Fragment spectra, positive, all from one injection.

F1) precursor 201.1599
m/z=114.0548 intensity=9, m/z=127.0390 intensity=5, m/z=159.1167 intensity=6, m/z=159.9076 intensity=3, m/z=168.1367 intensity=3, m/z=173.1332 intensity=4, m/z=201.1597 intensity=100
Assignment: Ion formula probably C10H21N2O2+. It comes off at 4.3 min.

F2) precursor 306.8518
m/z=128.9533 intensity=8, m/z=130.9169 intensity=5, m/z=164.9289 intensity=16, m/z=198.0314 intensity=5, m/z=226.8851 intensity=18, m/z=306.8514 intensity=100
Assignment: Likely inorganic or metal-containing ion. A better scan would help confirm this. It comes off at 0.5 min.

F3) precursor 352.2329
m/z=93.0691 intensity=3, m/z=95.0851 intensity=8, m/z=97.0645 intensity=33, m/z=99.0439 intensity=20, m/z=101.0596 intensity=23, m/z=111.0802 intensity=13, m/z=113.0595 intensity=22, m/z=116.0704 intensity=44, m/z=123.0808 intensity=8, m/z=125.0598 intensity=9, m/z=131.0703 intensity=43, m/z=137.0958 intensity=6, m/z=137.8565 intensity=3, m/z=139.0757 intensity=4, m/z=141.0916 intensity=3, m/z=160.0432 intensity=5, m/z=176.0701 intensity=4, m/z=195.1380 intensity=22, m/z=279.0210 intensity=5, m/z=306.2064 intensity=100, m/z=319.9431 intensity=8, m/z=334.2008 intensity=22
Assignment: The ion is C16H34NO7+. A better scan would help confirm this. It comes off at 3.0 min.

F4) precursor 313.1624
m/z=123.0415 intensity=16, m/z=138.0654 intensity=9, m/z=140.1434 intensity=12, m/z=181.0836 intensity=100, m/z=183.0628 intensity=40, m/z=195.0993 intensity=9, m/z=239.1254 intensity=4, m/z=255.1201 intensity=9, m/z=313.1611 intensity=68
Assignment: Likely formula C14H26O6 ([M+Na]+, ion C14H26NaO6+). It comes off at 4.1 min.

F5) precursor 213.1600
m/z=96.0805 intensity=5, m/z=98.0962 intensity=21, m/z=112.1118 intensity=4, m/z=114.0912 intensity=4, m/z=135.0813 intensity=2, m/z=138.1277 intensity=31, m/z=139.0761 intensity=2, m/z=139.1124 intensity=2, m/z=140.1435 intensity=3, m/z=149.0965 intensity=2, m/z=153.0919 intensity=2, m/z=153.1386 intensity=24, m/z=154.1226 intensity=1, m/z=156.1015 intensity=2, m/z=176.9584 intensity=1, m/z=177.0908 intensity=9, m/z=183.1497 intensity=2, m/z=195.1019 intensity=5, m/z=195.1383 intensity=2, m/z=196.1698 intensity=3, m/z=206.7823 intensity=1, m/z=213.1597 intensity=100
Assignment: Ion formula probably C11H21N2O2+. It comes off at 4.1 min.

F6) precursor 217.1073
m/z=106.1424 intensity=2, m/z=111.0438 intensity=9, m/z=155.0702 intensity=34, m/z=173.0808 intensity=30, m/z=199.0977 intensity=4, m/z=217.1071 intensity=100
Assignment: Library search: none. Ranked ion formulas (unconfirmed): C10H17O5+ (81% of fragment height). If right, neutral C10H16O5, [M+H]+. Neutral losses: H2O to 199.0977. Fragments with one fitting formula: 155.0702 C8H11O3+, 111.0438 C6H7O2+. It comes off at 0.4 min.

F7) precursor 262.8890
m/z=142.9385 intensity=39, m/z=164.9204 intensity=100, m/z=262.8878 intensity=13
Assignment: Likely inorganic or metal-containing ion. It comes off at 2.5 min.

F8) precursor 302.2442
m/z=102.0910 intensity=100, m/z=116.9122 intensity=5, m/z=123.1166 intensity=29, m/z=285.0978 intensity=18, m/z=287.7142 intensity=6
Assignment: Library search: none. Formula: undetermined. Fragments with one fitting formula: 123.1166 C9H15+, 102.0910 C5H12NO+. It comes off at 3.8 min.

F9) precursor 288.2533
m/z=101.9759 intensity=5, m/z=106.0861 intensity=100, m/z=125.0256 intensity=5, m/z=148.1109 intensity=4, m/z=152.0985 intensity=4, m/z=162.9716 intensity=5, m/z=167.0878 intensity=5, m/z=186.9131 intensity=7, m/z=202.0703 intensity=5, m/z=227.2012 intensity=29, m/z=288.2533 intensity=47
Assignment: [M+H]+ of C16H33NO3; probably Lauryl diethanolamide, CCCCCCCCCCCC(=O)N(CCO)CCO or a near isomer. It comes off at 0.6 min.
Candidates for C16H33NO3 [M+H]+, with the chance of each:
  Lauryl diethanolamide, CCCCCCCCCCCC(=O)N(CCO)CCO (0.77)
  something else (0.23)

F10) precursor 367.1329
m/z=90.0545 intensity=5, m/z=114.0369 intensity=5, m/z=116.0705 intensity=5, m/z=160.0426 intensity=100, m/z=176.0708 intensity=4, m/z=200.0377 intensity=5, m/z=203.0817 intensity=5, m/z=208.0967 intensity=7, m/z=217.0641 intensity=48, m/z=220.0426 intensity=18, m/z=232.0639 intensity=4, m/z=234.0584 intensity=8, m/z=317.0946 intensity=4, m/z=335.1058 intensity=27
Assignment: Likely COC(=O)C(NC(=O)Cc1ccccc1)C1NC(C(=O)O)C(C)(C)S1 (C17H22N2O5S, [M+H]+). Class: Carboxylic acids and derivatives. It comes off at 3.6 min.
Candidates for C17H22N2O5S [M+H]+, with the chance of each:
  COC(=O)C(NC(=O)Cc1ccccc1)C1NC(C(=O)O)C(C)(C)S1 (0.72)
  something else (0.28)

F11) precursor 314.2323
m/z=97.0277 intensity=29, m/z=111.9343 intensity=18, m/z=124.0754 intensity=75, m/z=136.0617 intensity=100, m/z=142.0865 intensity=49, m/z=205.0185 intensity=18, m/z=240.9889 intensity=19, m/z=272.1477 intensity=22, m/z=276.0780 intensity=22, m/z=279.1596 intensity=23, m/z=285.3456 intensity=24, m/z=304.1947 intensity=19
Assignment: Ion formula probably C17H32NO4+. It comes off at 2.9 min.

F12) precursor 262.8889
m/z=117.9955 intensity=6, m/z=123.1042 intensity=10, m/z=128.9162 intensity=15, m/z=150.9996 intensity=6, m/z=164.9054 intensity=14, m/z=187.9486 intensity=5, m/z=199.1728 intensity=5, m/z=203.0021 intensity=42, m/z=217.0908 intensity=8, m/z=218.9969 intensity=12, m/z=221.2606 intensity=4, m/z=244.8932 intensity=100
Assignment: Likely inorganic or metal-containing ion. A better scan would help confirm this. It comes off at 1.5 min.

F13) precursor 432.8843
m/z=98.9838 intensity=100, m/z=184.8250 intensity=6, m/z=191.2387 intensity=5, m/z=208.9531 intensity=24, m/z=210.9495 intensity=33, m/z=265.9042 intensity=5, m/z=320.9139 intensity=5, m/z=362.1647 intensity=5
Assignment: Likely inorganic or metal-containing ion. It comes off at 0.2 min.

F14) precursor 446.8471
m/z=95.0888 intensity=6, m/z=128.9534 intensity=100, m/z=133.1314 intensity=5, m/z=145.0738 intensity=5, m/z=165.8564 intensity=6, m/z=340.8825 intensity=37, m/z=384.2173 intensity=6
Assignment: Likely inorganic or metal-containing ion. It comes off at 3.5 min.

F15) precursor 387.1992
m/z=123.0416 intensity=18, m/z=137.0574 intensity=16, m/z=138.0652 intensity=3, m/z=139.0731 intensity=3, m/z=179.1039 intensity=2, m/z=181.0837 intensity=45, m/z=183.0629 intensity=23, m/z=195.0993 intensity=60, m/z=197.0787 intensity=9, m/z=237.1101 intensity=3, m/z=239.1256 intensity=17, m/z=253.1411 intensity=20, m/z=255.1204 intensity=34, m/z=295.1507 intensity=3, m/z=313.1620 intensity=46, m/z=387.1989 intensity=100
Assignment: Likely formula C17H32O8 ([M+Na]+, ion C17H32NaO8+). It comes off at 3.3 min.

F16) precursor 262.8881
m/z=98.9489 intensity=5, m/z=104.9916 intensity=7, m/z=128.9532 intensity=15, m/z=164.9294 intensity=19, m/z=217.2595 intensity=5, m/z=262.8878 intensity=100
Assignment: Likely inorganic or metal-containing ion. It comes off at 0.6 min.

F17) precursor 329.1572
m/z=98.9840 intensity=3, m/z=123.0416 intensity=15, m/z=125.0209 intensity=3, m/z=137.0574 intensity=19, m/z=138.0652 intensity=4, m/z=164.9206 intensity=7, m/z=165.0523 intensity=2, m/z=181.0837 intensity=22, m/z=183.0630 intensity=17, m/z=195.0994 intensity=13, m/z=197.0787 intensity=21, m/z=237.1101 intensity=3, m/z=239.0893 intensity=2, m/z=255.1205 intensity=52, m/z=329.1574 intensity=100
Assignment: Ion formula probably C14H26NaO7+. A better scan would help confirm this. It comes off at 3.3 min.

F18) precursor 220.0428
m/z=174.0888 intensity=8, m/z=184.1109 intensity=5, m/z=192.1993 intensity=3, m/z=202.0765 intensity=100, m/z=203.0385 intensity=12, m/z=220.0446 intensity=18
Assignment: Ion formula probably C11H10NO2S+. A better scan would help confirm this. Much of the strong signal is not assigned to this ion. It comes off at 3.0 min.

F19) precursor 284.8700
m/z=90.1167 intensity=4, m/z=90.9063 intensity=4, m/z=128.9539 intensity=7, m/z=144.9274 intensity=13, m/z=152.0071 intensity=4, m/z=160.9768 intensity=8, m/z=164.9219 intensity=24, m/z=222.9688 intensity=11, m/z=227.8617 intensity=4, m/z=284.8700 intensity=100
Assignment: Likely inorganic or metal-containing ion. It comes off at 0.5 min.

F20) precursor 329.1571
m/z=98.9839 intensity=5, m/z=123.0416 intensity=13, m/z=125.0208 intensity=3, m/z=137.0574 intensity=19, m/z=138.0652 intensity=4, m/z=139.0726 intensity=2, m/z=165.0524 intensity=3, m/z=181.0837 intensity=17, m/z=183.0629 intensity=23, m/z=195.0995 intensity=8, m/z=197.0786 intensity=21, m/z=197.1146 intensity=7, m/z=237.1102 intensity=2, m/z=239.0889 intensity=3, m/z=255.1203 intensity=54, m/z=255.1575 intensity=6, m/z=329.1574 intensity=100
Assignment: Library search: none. Ranked ion formulas (unconfirmed): C14H26NaO7+ (98% of fragment height). Neutral losses: C2H2O3 to 255.1575, C5H8O4 to 197.1146. It comes off at 4.3 min.

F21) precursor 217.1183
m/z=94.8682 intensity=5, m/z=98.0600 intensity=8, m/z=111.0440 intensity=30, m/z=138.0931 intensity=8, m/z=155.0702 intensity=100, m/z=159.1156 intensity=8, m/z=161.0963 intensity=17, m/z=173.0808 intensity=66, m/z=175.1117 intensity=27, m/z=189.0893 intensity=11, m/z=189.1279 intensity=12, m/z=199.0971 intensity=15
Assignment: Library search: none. Ranked ion formulas (unconfirmed): C9H17N2O4+ (49% of fragment height). Fragments with one fitting formula: 155.0702 C8H11O3+, 111.0440 C6H7O2+, 98.0600 C5H8NO+. It comes off at 4.2 min.

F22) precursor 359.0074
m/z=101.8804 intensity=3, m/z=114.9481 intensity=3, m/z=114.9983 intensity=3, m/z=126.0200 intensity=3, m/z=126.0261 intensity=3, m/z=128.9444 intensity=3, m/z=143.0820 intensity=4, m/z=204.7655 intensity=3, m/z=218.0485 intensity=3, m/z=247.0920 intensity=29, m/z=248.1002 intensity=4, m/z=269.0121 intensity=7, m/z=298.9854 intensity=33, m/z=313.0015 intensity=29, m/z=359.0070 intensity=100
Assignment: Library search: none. Ranked ion formulas (unconfirmed): C18H13BrFO2+ (50% of fragment height). Neutral losses: CH2O2 to 313.0015, C2H4O2 to 298.9854. Fragments with one fitting formula: 143.0820 C6H11N2O2+. It comes off at 2.6 min.

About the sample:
Source: Homo sapiens
MS platform: LTQ Orbitrap Velos
Sample: time: 36 h; treatment: mock infection (no virus); material: primary lung fibroblasts; method: lipidomics LC-MS/MS, positive mode, HSS T3, LTQ Orbitrap Velos
Project: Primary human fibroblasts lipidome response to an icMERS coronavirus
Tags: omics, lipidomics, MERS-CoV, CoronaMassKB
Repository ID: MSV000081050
